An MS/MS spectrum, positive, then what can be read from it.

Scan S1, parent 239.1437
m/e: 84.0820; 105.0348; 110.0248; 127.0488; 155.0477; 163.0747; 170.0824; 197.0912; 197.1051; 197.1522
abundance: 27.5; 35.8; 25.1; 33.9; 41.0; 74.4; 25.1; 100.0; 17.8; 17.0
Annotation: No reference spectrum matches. Formula: undetermined. Retention time: 175 s.

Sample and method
Source: Homo sapiens
Study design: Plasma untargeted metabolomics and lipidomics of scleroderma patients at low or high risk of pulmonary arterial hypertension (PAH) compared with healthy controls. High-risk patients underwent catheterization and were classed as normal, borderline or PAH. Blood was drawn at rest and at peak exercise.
Clinical group: healthy control
Material: plasma
Method: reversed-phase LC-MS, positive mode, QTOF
Treatment: peak exercise
Dataset: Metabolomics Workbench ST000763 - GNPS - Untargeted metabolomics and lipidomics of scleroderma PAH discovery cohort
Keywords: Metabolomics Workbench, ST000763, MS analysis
